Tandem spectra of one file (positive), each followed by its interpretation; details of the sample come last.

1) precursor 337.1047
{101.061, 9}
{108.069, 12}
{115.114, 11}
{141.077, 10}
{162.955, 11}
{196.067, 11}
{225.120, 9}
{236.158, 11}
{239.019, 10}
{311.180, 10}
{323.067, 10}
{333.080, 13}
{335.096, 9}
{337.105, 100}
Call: Best ion formula, uncertain: C18H18NaO5+. Another ion of the same compound would help confirm this. It comes off at 4.1 min.

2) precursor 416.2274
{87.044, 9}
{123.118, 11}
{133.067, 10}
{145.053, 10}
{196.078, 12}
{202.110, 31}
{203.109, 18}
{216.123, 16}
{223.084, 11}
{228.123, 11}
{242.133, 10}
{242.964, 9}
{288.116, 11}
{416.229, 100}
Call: C20H34NO8+; most likely C20H33NO8 as [M+H]+. No structure assigned. This scan alone may not settle the call. It comes off at 2.6 min.
Peaks:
  m/z 87.044 C4H7O2+
  m/z 123.118 C9H15+
  m/z 202.110 C9H16NO4+
  m/z 203.109 C13H15O2+
  m/z 216.123 C10H18NO4+
  m/z 228.123 C11H18NO4+
  m/z 416.229 C20H34NO8+ (precursor)
Structure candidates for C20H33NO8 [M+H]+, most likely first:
  COC(=O)CCC(=O)OCCN1C(C)(C)CC(OC(=O)CCC(=O)O)CC1(C)C (in silico), p=0.16
  other, p=0.84

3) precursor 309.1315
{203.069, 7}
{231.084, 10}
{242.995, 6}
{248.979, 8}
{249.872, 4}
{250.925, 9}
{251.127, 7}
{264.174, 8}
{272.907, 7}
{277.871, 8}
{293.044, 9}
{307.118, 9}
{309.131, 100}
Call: Composition C14H22NaO6+; not identified further. Another ion of the same compound would help confirm this. It comes off at 4.5 min.

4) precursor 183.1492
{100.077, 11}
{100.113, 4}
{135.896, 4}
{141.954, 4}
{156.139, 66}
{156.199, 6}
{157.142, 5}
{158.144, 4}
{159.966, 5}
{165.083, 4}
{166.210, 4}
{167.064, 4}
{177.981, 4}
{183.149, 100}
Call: Best ion formula, uncertain: C10H19N2O+. It comes off at 3.2 min.
Peaks:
  m/z 100.077 C5H10NO+
  m/z 100.113 C6H14N+
  m/z 156.139 C9H18NO+
  m/z 183.149 C10H19N2O+ (precursor)

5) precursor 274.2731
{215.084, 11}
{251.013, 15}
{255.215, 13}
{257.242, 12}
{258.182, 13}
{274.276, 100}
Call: Best ion formula, uncertain: C16H36NO2+. It comes off at 4.7 min.

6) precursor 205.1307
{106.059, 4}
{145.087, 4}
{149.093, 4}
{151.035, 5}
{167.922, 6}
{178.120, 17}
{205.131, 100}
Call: Best ion formula, uncertain: C10H18N2NaO+. This scan alone may not settle the call. It comes off at 3.2 min.
Peaks:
  m/z 149.093 C8H14NaO+
  m/z 178.120 C9H17NNaO+
  m/z 205.131 C10H18N2NaO+ (precursor)

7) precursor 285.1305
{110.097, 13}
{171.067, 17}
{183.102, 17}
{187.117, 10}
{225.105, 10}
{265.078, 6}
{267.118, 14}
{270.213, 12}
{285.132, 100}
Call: Best ion formula, uncertain: C12H22NaO6+. Another ion of the same compound would help confirm this. It comes off at 3.0 min.

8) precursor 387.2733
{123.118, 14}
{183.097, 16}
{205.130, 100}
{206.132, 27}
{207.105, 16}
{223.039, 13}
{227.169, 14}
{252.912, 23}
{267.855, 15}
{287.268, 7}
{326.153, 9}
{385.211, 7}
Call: Composition C20H36N4NaO2+; not identified further. This scan alone may not settle the call. It comes off at 3.2 min.
Peaks:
  m/z 123.118 C9H15+
  m/z 205.130 C10H18N2NaO+
  m/z 287.268 C16H35N2O2+

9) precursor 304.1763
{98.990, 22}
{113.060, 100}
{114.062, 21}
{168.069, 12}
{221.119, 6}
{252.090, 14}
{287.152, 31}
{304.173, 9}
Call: [M+NH4]+ of C14H22O6; a weak lead is C=C(C)C(=O)OCCOCCOCCOC(=O)C(=C)C or something close to it. It comes off at 4.6 min.
Peaks:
  m/z 113.060 C6H9O2+
  m/z 221.119 C13H17O3+
  m/z 287.152 C14H23O6+
  m/z 304.173 C14H26NO6+ (precursor)
Structure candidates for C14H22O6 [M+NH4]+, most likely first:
  C=C(C)C(=O)OCCOCCOCCOC(=O)C(=C)C, p=0.36
  CC=CC(=O)OCCOCCOCCOC(=O)C=CC, p=0.04
  other, p=0.60

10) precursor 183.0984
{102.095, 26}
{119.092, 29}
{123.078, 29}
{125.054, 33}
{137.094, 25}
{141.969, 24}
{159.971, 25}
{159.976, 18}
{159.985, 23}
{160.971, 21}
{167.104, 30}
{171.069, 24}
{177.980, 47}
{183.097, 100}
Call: Best ion formula, uncertain: C8H16NaO3+. Another ion of the same compound would help confirm this. Some main peaks are unassigned, so the spectrum may be mixed. It comes off at 2.7 min.

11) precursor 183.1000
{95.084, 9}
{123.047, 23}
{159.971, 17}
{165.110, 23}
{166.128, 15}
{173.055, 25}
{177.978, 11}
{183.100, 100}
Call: Composition C10H15O3+; not identified further. This scan alone may not settle the call. It comes off at 4.0 min.

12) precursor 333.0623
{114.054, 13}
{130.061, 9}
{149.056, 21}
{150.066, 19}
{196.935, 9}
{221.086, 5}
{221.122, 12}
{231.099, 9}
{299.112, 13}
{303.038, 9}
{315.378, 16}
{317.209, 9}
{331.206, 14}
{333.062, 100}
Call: Best ion formula, uncertain: C12H14N4NaO4S+. Another ion of the same compound would help confirm this. It comes off at 3.4 min.

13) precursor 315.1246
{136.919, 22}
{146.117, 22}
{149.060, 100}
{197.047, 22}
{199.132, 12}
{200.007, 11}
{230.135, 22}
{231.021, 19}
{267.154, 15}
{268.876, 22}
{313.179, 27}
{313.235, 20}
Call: Best ion formula, uncertain: C18H19O5+. This scan alone may not settle the call. Some main peaks are unassigned, so the spectrum may be mixed. It comes off at 4.4 min.

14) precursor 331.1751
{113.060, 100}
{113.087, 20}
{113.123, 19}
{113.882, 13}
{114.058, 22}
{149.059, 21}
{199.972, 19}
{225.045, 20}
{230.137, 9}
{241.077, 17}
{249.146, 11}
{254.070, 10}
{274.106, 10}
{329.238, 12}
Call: Best ion formula, uncertain: C16H27O7+. Another ion of the same compound would help confirm this. Some main peaks are unassigned, so the spectrum may be mixed. It comes off at 4.6 min.

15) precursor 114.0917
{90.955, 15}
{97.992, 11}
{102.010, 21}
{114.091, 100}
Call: Best ion formula, uncertain: C6H12NO+. It comes off at 4.3 min.

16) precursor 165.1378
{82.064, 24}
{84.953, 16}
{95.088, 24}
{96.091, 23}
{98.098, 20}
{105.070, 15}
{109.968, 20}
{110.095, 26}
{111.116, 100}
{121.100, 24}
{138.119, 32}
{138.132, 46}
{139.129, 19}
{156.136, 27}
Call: Low-mass fragments fit 111.116 C8H15+, 98.098 C6H12N+. No confident formula. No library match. It comes off at 4.2 min.

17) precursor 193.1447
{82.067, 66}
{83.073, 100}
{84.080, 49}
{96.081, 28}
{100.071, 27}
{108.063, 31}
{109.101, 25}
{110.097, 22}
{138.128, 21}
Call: Candidate ion formulas, none certain: C10H17N4+ 0.63. If right, neutral C10H16N4, [M+H]+. If C10H17N4+: peaks explained: 138.128 C9H16N+, 110.097 C7H12N+, 109.101 C8H13+, 96.081 C6H10N+, 84.080 C5H10N+, 82.067 C5H8N+. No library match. It comes off at 4.7 min.

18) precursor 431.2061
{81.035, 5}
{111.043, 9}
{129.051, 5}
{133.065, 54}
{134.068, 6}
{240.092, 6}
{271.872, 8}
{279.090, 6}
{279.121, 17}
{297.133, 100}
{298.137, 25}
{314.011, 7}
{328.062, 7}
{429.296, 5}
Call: C24H31O7+; most likely C24H30O7 as [M+H]+. No structure assigned. This scan alone may not settle the call. It comes off at 4.9 min.
Peaks:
  m/z 81.035 C5H5O+
  m/z 111.043 C6H7O2+
  m/z 133.065 C9H9O+
  m/z 279.121 C15H19O5+
  m/z 297.133 C15H21O6+

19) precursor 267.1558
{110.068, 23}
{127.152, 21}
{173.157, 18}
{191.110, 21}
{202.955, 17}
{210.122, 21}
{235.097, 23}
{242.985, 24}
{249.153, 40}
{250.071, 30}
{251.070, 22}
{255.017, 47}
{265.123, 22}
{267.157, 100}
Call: Best ion formula, uncertain: C15H23O4+. This scan alone may not settle the call. Some main peaks are unassigned, so the spectrum may be mixed. It comes off at 3.9 min.

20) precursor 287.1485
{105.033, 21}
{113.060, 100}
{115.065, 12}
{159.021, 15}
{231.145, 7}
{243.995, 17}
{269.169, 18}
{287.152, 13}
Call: Candidate ion formulas, none certain: C14H23O6+ 0.17. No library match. It comes off at 4.6 min.

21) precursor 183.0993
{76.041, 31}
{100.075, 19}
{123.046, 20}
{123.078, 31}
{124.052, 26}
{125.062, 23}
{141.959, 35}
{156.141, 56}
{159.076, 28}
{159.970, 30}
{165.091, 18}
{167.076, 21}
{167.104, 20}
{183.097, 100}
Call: Precursor loses C2H4O2 to 123.078. Low-mass fragments fit 76.041 C2H6NO2+. No confident formula. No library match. It comes off at 3.3 min.

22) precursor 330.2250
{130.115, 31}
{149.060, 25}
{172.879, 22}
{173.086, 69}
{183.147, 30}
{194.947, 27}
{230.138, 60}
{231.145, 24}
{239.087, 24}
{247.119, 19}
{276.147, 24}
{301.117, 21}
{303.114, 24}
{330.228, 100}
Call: Best ion formula, uncertain: C17H32NO5+. This scan alone may not settle the call. Some main peaks are unassigned, so the spectrum may be mixed. It comes off at 2.4 min.

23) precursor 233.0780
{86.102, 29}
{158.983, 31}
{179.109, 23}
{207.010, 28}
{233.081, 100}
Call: Best ion formula, uncertain: C11H14NaO4+. This scan alone may not settle the call. It comes off at 4.2 min.

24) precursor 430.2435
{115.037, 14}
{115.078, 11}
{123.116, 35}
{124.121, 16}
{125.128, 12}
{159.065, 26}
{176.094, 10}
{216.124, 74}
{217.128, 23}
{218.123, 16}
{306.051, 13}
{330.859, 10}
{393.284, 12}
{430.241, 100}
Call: [M+H]+ of C21H35NO8; best candidate, uncertain: COC(=O)CCC(=O)OCCN1C(C)(C)CC(OC(=O)CCC(=O)OC)CC1(C)C. Likely class: Carboxylic acids and derivatives. This scan alone may not settle the call. It comes off at 3.0 min.
Peaks:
  m/z 123.116 C9H15+
  m/z 159.065 C7H11O4+
  m/z 176.094 C7H14NO4+
  m/z 216.124 C10H18NO4+
  m/z 430.241 C21H36NO8+ (precursor)
Structure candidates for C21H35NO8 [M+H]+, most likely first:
  COC(=O)CCC(=O)OCCN1C(C)(C)CC(OC(=O)CCC(=O)OC)CC1(C)C, p=0.62
  other, p=0.38

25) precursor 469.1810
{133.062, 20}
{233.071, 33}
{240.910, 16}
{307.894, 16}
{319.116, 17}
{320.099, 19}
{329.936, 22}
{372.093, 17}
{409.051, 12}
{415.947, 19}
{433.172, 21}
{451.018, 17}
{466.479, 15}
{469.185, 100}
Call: Best ion formula, uncertain: C24H30NaO8+. Another ion of the same compound would help confirm this. It comes off at 4.5 min.

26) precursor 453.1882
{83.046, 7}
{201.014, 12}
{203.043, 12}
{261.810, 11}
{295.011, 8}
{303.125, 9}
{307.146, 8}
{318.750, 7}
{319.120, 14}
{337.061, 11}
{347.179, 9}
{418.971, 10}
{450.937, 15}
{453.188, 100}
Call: Composition C24H30NaO7+; not identified further. Another ion of the same compound would help confirm this. It comes off at 4.9 min.

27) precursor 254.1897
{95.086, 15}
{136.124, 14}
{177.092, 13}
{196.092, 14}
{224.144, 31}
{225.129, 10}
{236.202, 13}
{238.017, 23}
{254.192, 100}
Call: Best ion formula, uncertain: C18H24N+. This scan alone may not settle the call. It comes off at 3.8 min.

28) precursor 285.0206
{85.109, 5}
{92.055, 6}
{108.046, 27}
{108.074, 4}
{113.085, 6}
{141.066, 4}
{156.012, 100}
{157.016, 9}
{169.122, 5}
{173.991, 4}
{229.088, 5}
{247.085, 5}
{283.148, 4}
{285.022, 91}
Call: [M+H]+ of C10H9ClN4O2S; a weak lead is Sulfaclozine, Nc1ccc(S(=O)(=O)Nc2cncc(Cl)n2)cc1 or something close to it. Likely class: Benzene and substituted derivatives. It comes off at 2.7 min.
Peaks:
  m/z 108.046 C6H6NO+
  m/z 141.066 C6H9N2O2+
  m/z 156.012 C6H6NO2S+
  m/z 285.022 C10H10ClN4O2S+ (precursor)
Structure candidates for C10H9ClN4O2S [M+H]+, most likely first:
  Sulfaclozine, Nc1ccc(S(=O)(=O)Nc2cncc(Cl)n2)cc1, p=0.43
  Sulfachloropyridazine, Nc1ccc(S(=O)(=O)Nc2ccc(Cl)nn2)cc1, p=0.39
  other, p=0.18

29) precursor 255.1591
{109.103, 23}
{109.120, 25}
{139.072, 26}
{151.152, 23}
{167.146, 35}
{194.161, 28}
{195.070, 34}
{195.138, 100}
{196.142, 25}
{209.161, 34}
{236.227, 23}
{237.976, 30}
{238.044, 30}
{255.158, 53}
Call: Best ion formula, uncertain: C14H23O4+. This scan alone may not settle the call. Some main peaks are unassigned, so the spectrum may be mixed. It comes off at 4.5 min.

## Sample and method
MS platform: maXis
Run type: blank
Method: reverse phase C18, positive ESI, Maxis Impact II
Dataset: Lululemon clothes study
Keywords: clothes, beauty
